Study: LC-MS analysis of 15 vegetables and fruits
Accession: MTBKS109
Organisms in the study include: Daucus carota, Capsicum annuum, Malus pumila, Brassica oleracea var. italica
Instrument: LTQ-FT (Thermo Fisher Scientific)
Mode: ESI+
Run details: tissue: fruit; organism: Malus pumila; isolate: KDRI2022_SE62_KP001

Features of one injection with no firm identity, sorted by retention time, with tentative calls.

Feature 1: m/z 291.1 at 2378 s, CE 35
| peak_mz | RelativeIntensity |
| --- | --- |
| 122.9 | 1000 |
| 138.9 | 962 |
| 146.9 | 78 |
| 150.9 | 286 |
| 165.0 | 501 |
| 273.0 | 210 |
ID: Tentative composition C15H15O6+. The call may need more than this one scan.

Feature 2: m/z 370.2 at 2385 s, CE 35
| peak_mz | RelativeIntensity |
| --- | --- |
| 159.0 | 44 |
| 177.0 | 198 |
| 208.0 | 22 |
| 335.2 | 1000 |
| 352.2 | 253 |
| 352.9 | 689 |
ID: Tentative composition C14H28NO10+. The call may need more than this one scan.

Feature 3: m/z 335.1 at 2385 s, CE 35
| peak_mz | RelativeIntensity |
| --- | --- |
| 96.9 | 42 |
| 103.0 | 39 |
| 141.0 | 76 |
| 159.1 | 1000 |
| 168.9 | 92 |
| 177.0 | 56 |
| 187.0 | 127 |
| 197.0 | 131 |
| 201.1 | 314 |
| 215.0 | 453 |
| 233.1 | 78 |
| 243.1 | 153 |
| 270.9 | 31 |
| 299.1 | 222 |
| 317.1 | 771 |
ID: Tentative composition C14H23O9+. The call may need more than this one scan.

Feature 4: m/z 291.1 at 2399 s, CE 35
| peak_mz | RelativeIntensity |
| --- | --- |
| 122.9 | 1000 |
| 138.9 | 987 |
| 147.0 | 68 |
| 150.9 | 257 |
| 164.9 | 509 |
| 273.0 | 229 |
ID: Tentative composition C15H15O6+. The call may need more than this one scan.

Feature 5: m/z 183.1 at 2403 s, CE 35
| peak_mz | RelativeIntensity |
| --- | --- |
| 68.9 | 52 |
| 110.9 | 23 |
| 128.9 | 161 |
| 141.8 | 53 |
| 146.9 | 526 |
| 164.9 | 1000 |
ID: Tentative composition C6H15O6+. The call may need more than this one scan.

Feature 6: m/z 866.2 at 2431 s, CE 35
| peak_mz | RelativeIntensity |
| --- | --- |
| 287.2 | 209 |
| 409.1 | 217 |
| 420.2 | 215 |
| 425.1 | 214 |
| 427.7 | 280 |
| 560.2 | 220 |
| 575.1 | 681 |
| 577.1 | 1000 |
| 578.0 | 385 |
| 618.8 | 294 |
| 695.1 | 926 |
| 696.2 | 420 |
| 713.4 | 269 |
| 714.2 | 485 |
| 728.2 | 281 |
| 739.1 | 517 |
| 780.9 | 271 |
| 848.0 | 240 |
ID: Likely multiply charged ion. This ion alone may not settle the call. Estimated probability 0.90.

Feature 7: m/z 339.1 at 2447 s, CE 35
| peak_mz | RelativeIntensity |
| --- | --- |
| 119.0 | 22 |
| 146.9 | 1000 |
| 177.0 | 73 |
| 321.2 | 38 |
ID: Tentative composition C16H19O8+. The call may need more than this one scan.

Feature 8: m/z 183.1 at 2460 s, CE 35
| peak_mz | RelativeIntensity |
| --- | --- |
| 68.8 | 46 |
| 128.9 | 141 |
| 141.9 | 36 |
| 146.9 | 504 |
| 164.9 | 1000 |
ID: Tentative composition C6H15O6+. The call may need more than this one scan.
